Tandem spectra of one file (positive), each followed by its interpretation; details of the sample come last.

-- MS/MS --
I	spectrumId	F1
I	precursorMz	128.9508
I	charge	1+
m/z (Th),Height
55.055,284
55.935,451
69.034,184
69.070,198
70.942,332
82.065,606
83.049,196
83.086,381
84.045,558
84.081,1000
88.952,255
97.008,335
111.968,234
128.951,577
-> Likely inorganic or metal-containing ion. A better scan would help confirm this. Retention 2.9 min.

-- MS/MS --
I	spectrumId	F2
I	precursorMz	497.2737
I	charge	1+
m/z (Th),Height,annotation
70.065,594,C4H8N+
84.081,26,
86.096,309,C5H12N+
110.071,40,
127.087,217,C6H11N2O+
129.102,26,
133.061,79,C4H9N2O3+
136.076,29,
155.081,299,C7H11N2O2+
213.087,117,C9H13N2O4+
230.113,1000,C9H16N3O4+
231.117,57,
240.171,29,
268.165,26,
-> Tentatively CCC(C)C(NC(=O)C1CCCN1C(=O)CN)C(=O)N1CCCC1C(=O)NC(CC(N)=O)C(=O)O or a related isomer (C22H36N6O7, [M+H]+). Likely class: Polypeptides. Retention 3.2 min.
Chance of each structure for C22H36N6O7 [M+H]+: 20% CCC(C)C(NC(=O)C1CCCN1C(=O)CN)C(=O)N1CCCC1C(=O)NC(CC(N)=O)C(=O)O; 6% CC(C)CC(NC(=O)C1CCCN1C(=O)CN)C(=O)N1CCCC1C(=O)NC(CC(N)=O)C(=O)O (in silico); 74% not listed

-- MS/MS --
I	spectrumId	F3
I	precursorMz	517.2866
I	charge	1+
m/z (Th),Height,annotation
68.050,82,C4H6N+
70.065,323,C4H8N+
85.076,153,C4H9N2+
86.060,78,C4H8NO+
100.076,39,
114.055,47,C5H8NO2+
128.071,424,C6H10NO2+
130.086,1000,C6H12NO2+
131.081,87,C5H11N2O2+
145.097,208,C6H13N2O2+
163.108,101,C6H15N2O3+
257.149,402,C12H21N2O4+
275.160,39,
517.286,42,precursor
-> Ion formula probably C23H41N4O9+. Likely class: Carboxylic acids and derivatives. Retention 3.3 min.

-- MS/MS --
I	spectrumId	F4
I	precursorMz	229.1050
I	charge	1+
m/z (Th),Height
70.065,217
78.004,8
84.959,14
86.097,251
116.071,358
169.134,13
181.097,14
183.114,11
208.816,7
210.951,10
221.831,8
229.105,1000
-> Fragments with one fitting formula: 86.097 C5H12N+, 70.065 C4H8N+. Commonly read as 86.097 (leucine or isoleucine immonium), 70.065 (proline immonium), though other structures fit. Formula: undetermined. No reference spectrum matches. Retention 2.8 min.

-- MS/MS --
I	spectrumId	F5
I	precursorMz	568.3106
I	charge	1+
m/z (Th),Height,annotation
70.065,606,C4H8N+
84.044,180,C4H6NO+
86.096,321,C5H12N+
101.071,113,C4H9N2O+
110.071,343,C5H8N3+
116.071,169,C5H10NO2+
181.061,66,C8H9N2O3+
198.087,111,C8H12N3O3+
213.123,1000,C10H17N2O3+
225.098,161,C9H13N4O3+
226.082,126,C9H12N3O4+
243.109,243,
338.182,68,
356.193,142,C15H26N5O5+
-> Tentatively CCC(C)C(NC(=O)C(CC(N)=O)NC(=O)C(N)CCC(N)=O)C(=O)N1CCCC1C(=O)N1CCCC1C(=O)O or a related isomer (C25H41N7O8, [M+H]+). Likely class: Polypeptides. Retention 3.4 min.
Chance of each structure for C25H41N7O8 [M+H]+: 21% CCC(C)C(NC(=O)C(CC(N)=O)NC(=O)C(N)CCC(N)=O)C(=O)N1CCCC1C(=O)N1CCCC1C(=O)O; 4% CC(C)CC(NC(=O)C(CC(N)=O)NC(=O)C(N)CCC(N)=O)C(=O)N1CCCC1C(=O)N1CCCC1C(=O)O (in silico); 75% not listed

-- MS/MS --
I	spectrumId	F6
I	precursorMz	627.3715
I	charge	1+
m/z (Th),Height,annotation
70.065,1000,C4H8N+
72.081,106,C4H10N+
86.097,348,C5H12N+
169.134,260,C9H17N2O+
183.149,329,C10H19N2O+
197.129,302,C10H17N2O2+
199.108,81,C9H15N2O3+
211.144,231,C11H19N2O2+
217.119,521,C9H17N2O4+
292.202,91,C16H26N3O2+
294.181,118,C15H24N3O3+
312.192,202,C15H26N3O4+
318.166,121,C13H24N3O6+
411.260,211,
-> Tentatively CCC(C)C(NC(=O)C1CCCN1C(=O)C(N)C(C)C)C(=O)NC(C(=O)N1CCCC1C(=O)NC(C(=O)O)C(C)O)C(C)O or a related isomer (C29H50N6O9, [M+H]+). Likely class: Polypeptides. Retention 3.6 min.
Chance of each structure for C29H50N6O9 [M+H]+: 12% CCC(C)C(NC(=O)C1CCCN1C(=O)C(N)C(C)C)C(=O)NC(C(=O)N1CCCC1C(=O)NC(C(=O)O)C(C)O)C(C)O; 3% CC(C)CC(NC(=O)C1CCCN1C(=O)C(N)C(C)C)C(=O)NC(C(=O)N1CCCC1C(=O)NC(C(=O)O)C(C)O)C(C)O (in silico); 85% not listed

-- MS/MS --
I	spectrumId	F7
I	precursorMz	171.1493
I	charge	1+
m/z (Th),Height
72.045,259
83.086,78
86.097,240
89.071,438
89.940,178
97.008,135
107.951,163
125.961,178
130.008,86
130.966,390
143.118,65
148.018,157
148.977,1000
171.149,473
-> Ion formula probably C9H19N2O+. Much of the strong signal is not assigned to this ion. Retention 2.8 min.

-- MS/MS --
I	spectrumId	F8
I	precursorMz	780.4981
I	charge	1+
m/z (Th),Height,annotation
70.065,1000,C4H8N+
72.081,112,C4H10N+
86.096,104,C5H12N+
115.087,195,C5H11N2O+
129.102,74,C6H13N2O+
169.133,436,C9H17N2O+
185.165,190,C10H21N2O+
197.128,172,C10H17N2O2+
198.123,109,C9H16N3O2+
213.160,217,C11H21N2O2+
226.119,386,C10H16N3O3+
258.144,122,C11H20N3O4+
310.212,102,C16H28N3O3+
372.224,446,
-> Tentatively CC(C)CC(NC(=O)C(N)C(C)C)C(=O)N1CCCC1C(=O)NC(C(=O)N1CCCC1C(=O)NC(CCC(N)=O)C(=O)NC(CCCCN)C(=O)O)C(C)C or a related isomer (C37H65N9O9, [M+H]+). Likely class: Carboxylic acids and derivatives. Retention 3.5 min.
Chance of each structure for C37H65N9O9 [M+H]+: 14% CC(C)CC(NC(=O)C(N)C(C)C)C(=O)N1CCCC1C(=O)NC(C(=O)N1CCCC1C(=O)NC(CCC(N)=O)C(=O)NC(CCCCN)C(=O)O)C(C)C; 86% not listed

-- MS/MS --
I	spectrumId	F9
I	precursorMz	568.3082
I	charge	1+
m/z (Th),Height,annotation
70.065,407,C4H8N+
84.044,80,C4H6NO+
86.096,231,C5H12N+
101.071,92,C4H9N2O+
116.071,148,C5H10NO2+
181.061,87,C8H9N2O3+
198.087,136,C8H12N3O3+
213.123,1000,C10H17N2O3+
225.098,191,
226.082,133,C9H12N3O4+
243.108,282,
311.171,64,
338.182,87,
356.193,175,C15H26N5O5+
-> Tentatively CCC(C)C(NC(=O)C(CC(N)=O)NC(=O)C(N)CCC(N)=O)C(=O)N1CCCC1C(=O)N1CCCC1C(=O)O or a related isomer (C25H41N7O8, [M+H]+). Likely class: Polypeptides. Retention 2.9 min.
Chance of each structure for C25H41N7O8 [M+H]+: 22% CCC(C)C(NC(=O)C(CC(N)=O)NC(=O)C(N)CCC(N)=O)C(=O)N1CCCC1C(=O)N1CCCC1C(=O)O; 4% CC(C)CC(NC(=O)C(CC(N)=O)NC(=O)C(N)CCC(N)=O)C(=O)N1CCCC1C(=O)N1CCCC1C(=O)O (in silico); 74% not listed

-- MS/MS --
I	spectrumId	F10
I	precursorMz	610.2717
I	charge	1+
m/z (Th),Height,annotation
70.065,57,C4H8N+
84.045,123,C4H6NO+
86.097,1000,C5H12N+
130.050,79,C5H8NO3+
136.076,304,C8H10NO+
148.061,75,C5H10NO4+
193.097,544,C10H13N2O2+
215.139,158,C10H19N2O3+
221.092,323,C11H13N2O3+
241.082,129,
243.134,221,C11H19N2O4+
259.092,293,C10H15N2O6+
277.102,75,C22H13+
334.176,141,C17H24N3O4+
-> Likely H-Met-Phe-OH, CSCCC(N)C(=O)NC(Cc1ccccc1)C(=O)O or a close isomer (C14H20N2O3S, [2M+NH4]+). Likely class: Carboxylic acids and derivatives. Another ion of the same compound would help confirm this. Retention 3.6 min.

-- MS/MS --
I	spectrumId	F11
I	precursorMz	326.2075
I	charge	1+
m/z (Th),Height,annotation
70.065,1000,C4H8N+
86.097,183,C5H12N+
98.060,67,C5H8NO+
116.071,153,C5H10NO2+
126.055,44,C6H8NO2+
183.149,291,C10H19N2O+ (C6H9NO3 lost)
197.129,27,
211.144,318,C11H19N2O2+ (C5H9NO2 lost)
212.148,22,
213.123,792,C10H17N2O3+ (C6H11NO lost)
214.127,40,
227.139,42,C11H19N2O3+ (C5H9NO lost)
229.155,151,C11H21N2O3+ (C5H7NO lost)
326.207,152,precursor
-> Tentatively Ile-Pro-Pro, CCC(C)C(N)C(=O)N1CCCC1C(=O)N1CCCC1C(=O)O or a related isomer (C16H27N3O4, [M+H]+). Likely class: Polypeptides. Retention 2.7 min.
Chance of each structure for C16H27N3O4 [M+H]+: 56% Ile-Pro-Pro, CCC(C)C(N)C(=O)N1CCCC1C(=O)N1CCCC1C(=O)O; 13% Leu-Pro-Pro, CC(C)CC(N)C(=O)N1CCCC1C(=O)N1CCCC1C(=O)O; 31% not listed

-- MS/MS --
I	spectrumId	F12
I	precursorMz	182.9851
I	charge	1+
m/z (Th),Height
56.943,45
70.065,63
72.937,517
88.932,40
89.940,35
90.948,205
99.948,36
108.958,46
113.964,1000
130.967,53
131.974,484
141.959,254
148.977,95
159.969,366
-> Likely inorganic or metal-containing ion. Retention 3.2 min.

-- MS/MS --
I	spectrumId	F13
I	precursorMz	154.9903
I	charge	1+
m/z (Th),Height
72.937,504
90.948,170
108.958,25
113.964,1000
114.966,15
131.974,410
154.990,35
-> Likely inorganic or metal-containing ion. Retention 3.0 min.

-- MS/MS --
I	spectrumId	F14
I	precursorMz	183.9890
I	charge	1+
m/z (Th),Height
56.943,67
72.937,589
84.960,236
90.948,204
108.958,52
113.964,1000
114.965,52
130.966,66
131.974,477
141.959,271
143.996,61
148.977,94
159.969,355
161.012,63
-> Likely inorganic or metal-containing ion. Retention 2.8 min.

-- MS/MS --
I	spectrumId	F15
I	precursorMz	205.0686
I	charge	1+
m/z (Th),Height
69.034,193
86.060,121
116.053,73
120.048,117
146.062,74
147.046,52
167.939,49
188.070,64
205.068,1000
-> Ion formula probably C6H14NaO6+. A better scan would help confirm this. Retention 3.0 min.

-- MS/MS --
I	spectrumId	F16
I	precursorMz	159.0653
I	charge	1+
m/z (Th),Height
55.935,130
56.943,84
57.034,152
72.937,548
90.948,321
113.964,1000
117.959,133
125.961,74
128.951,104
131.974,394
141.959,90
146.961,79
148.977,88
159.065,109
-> Ion formula probably C7H11O4+. The call may need more than this one scan. Much of the strong signal is not assigned to this ion. Retention 2.8 min.

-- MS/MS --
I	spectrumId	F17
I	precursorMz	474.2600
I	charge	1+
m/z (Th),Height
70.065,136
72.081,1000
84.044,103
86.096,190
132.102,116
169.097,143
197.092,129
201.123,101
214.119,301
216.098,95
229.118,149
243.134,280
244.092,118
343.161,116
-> Fragments with one fitting formula: 169.097 C8H13N2O2+, 86.096 C5H12N+, 84.044 C4H6NO+, 72.081 C4H10N+, 70.065 C4H8N+. Commonly read as 86.096 (leucine or isoleucine immonium), though other structures fit. Candidate ion formulas, none certain: C25H36N3O6+ 0.49. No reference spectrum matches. Retention 3.0 min.

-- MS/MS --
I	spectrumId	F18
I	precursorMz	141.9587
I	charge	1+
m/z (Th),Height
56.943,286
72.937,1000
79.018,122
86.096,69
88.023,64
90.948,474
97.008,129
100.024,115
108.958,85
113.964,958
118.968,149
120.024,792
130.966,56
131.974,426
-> Likely inorganic or metal-containing ion. Retention 2.9 min.

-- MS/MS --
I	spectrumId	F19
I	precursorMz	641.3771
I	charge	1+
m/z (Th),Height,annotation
70.065,430,C4H8N+
84.081,694,C5H10N+
110.071,1000,C5H8N3+
129.102,124,C6H13N2O+
197.165,82,C11H21N2O+
221.140,343,
224.176,119,C12H22N3O+
235.119,195,
251.150,115,
263.139,263,C14H19N2O3+
361.234,212,
364.177,125,
379.245,317,C18H31N6O3+
382.187,103,C20H24N5O3+
-> Tentatively CCC(C)C(NC(=O)C(N)CCCCN)C(=O)NC(Cc1cnc[nH]1)C(=O)N1CCCC1C(=O)NC(Cc1ccccc1)C(=O)O or a related isomer (C32H48N8O6, [M+H]+). Likely class: Polypeptides. Retention 3.3 min.
Chance of each structure for C32H48N8O6 [M+H]+: 24% CCC(C)C(NC(=O)C(N)CCCCN)C(=O)NC(Cc1cnc[nH]1)C(=O)N1CCCC1C(=O)NC(Cc1ccccc1)C(=O)O; 4% CC(C)CC(NC(=O)C(N)CCCCN)C(=O)NC(Cc1cnc[nH]1)C(=O)N1CCCC1C(=O)NC(Cc1ccccc1)C(=O)O (in silico); 72% not listed

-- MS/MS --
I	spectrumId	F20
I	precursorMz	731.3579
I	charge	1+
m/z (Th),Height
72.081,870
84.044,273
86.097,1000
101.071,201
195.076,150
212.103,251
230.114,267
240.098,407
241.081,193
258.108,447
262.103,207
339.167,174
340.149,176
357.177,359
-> Fragments with one fitting formula: 101.071 C4H9N2O+, 86.097 C5H12N+, 84.044 C4H6NO+, 72.081 C4H10N+. Commonly read as 86.097 (leucine or isoleucine immonium), 84.044 (glutamate or glutamine fragment), though other structures fit. Formula: undetermined. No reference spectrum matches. Retention 3.3 min.

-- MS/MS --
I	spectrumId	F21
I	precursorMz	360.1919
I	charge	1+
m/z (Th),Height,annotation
70.065,1000,C4H8N+
71.069,25,
72.081,38,
84.081,27,
86.096,67,C5H12N+
98.060,34,
116.071,162,C5H10NO2+
120.081,330,C8H10N+
129.102,25,
213.123,528,C10H17N2O3+ (C9H9NO lost)
214.127,23,
217.134,331,C13H17N2O+ (C6H9NO3 lost)
245.128,229,C14H17N2O2+ (C5H9NO2 lost)
360.192,43,precursor
-> Likely Phe-Pro-Pro, NC(Cc1ccccc1)C(=O)N1CCCC1C(=O)N1CCCC1C(=O)O or a close isomer (C19H25N3O4, [M+H]+). Likely class: Polypeptides. Retention 3.5 min.
Chance of each structure for C19H25N3O4 [M+H]+: 74% Phe-Pro-Pro, NC(Cc1ccccc1)C(=O)N1CCCC1C(=O)N1CCCC1C(=O)O; 26% not listed

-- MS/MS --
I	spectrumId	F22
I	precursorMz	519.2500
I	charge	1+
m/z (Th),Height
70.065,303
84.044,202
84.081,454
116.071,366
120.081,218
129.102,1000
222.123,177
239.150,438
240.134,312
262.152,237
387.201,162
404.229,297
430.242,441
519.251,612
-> Fragments with one fitting formula: 129.102 C6H13N2O+, 120.081 C8H10N+, 116.071 C5H10NO2+, 84.081 C5H10N+, 84.044 C4H6NO+, 70.065 C4H8N+. Commonly read as 120.081 (phenylalanine immonium), 84.081 (lysine or pipecolate immonium), 84.044 (glutamate or glutamine fragment), though other structures fit. Candidate ion formulas, none certain: C22H39N4O8S+ 0.09. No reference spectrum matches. Retention 3.2 min.

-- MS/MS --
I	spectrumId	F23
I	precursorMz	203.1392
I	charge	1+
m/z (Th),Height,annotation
69.070,36,
75.056,221,C2H7N2O+ (C7H12O2 lost)
86.097,1000,C5H12N+ (C4H7NO3 lost)
87.100,36,
143.118,901,C7H15N2O+ (C2H4O2 lost)
144.121,36,
146.118,477,C7H16NO2+ (C2H3NO lost)
147.121,10,
171.113,36,
185.049,20,
203.140,23,precursor
-> Tentatively methyl (2S)-2-[(2-aminoacetyl)amino]-4-methylpentanoate, COC(=O)C(CC(C)C)NC(=O)CN or a related isomer (C9H18N2O3, [M+H]+). Likely class: Carboxylic acids and derivatives. Retention 2.8 min.
Chance of each structure for C9H18N2O3 [M+H]+: 65% methyl (2S)-2-[(2-aminoacetyl)amino]-4-methylpentanoate, COC(=O)C(CC(C)C)NC(=O)CN; 3% methyl (2S,3S)-2-[(2-aminoacetyl)amino]-3-methylpentanoate, CCC(C)C(NC(=O)CN)C(=O)OC; 32% not listed

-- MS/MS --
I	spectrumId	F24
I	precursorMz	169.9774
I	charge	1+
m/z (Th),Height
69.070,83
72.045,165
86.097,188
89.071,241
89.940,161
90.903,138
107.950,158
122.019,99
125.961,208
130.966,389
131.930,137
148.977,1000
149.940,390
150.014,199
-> Likely inorganic or metal-containing ion. Retention 2.9 min.

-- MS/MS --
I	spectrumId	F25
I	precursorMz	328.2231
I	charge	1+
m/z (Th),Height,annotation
70.065,1000,C4H8N+
71.069,24,
72.081,202,C4H10N+
84.081,33,
86.096,144,C5H12N+
129.102,28,
169.134,141,C9H17N2O+ (C7H13NO3 lost)
183.149,70,C10H19N2O+ (C6H11NO3 lost)
197.128,128,C10H17N2O2+ (C6H13NO2 lost)
211.144,36,
215.139,289,C10H19N2O3+ (C6H11NO lost)
229.155,907,C11H21N2O3+ (C5H9NO lost)
230.158,53,
328.223,133,precursor
-> Tentatively Diprotin B, CC(C)CC(NC(=O)C1CCCN1C(=O)C(N)C(C)C)C(=O)O or a related isomer (C16H29N3O4, [M+H]+). Likely class: Carboxylic acids and derivatives. Retention 3.5 min.
Chance of each structure for C16H29N3O4 [M+H]+: 30% Diprotin B, CC(C)CC(NC(=O)C1CCCN1C(=O)C(N)C(C)C)C(=O)O; 11% CCC(C)C(NC(=O)C1CCCN1C(=O)C(N)C(C)C)C(=O)O; 59% not listed

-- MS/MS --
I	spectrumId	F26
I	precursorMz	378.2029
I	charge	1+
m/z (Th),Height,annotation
70.065,348,C4H8N+
71.079,39,
72.081,391,C4H10N+
84.045,36,
86.097,151,C5H12N+
110.071,41,C5H8N3+
116.071,815,C5H10NO2+
136.076,1000,C8H10NO+
235.144,426,C13H19N2O2+ (C6H9NO3 lost)
263.139,61,C14H19N2O3+ (C5H9NO2 lost)
-> Tentatively Tyr-Val-Pro, CC(C)C(NC(=O)C(N)Cc1ccc(O)cc1)C(=O)N1CCCC1C(=O)O or a related isomer (C19H27N3O5, [M+H]+). Likely class: Carboxylic acids and derivatives. Retention 2.9 min.
Chance of each structure for C19H27N3O5 [M+H]+: 27% Val-Tyr-Pro, CC(C)C(N)C(=O)NC(Cc1ccc(O)cc1)C(=O)N1CCCC1C(=O)O; 20% Tyr-Val-Pro, CC(C)C(NC(=O)C(N)Cc1ccc(O)cc1)C(=O)N1CCCC1C(=O)O; 53% not listed

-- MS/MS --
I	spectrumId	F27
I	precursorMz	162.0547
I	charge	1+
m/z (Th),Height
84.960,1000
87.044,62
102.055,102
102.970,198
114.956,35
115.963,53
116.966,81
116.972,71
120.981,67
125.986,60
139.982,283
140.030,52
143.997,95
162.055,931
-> Likely metal adduct ion. Retention 2.8 min.

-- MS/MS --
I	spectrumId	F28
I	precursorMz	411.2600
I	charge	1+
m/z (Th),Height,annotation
70.065,551,C4H8N+
72.081,260,C4H10N+
84.081,38,
86.096,55,C5H12N+
99.853,26,
116.070,235,C5H10NO2+
129.102,42,C6H13N2O+
149.017,28,
156.078,26,
171.150,47,C9H19N2O+
213.123,1000,C10H17N2O3+ (C10H18N2O2 lost)
214.127,38,
362.652,49,
368.271,32,
-> Likely CC(C)C(N)C(=O)NC(C(=O)N1CCCC1C(=O)N1CCCC1C(=O)O)C(C)C or a close isomer (C20H34N4O5, [M+H]+). Likely class: Polypeptides. Retention 2.8 min.
Chance of each structure for C20H34N4O5 [M+H]+: 75% CC(C)C(N)C(=O)NC(C(=O)N1CCCC1C(=O)N1CCCC1C(=O)O)C(C)C; 25% not listed

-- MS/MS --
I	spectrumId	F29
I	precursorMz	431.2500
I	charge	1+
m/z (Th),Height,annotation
70.065,1000,C4H8N+
74.060,493,C3H8NO+
84.044,54,C4H6NO+
84.081,55,C5H10N+
86.096,139,C5H12N+
132.102,116,C6H14NO2+
171.113,544,C8H15N2O2+
187.144,58,C9H19N2O2+
199.108,440,C9H15N2O3+
215.139,186,C10H19N2O3+
233.150,300,C10H21N2O4+ (C9H14N2O3 lost)
300.155,75,C13H22N3O5+ (C6H13NO2 lost)
330.202,173,C15H28N3O5+ (C4H7NO2 lost)
431.250,197,precursor
-> Likely formula C19H34N4O7 ([M+H]+, ion C19H35N4O7+). Retention 3.6 min.
Chance of each structure for C19H34N4O7 [M+H]+: 7% CCC(C)C(NC(=O)C(NC(=O)C1CCCN1C(=O)C(N)C(C)O)C(C)O)C(=O)O (in silico); 6% CC(C)CC(NC(=O)C(NC(=O)C1CCCN1C(=O)C(N)C(C)O)C(C)O)C(=O)O (in silico); 87% not listed

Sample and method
Source given for the study: food fermentation metagenome
MS platform: Q Exactive
Preparation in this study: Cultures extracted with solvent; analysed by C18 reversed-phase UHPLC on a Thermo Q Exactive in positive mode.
Method: C18 RP-UHPLC positive, Q Exactive
Data set: cheese cultures - Jan 2018
Tags: cheese, bacteria, fungi, untargeted
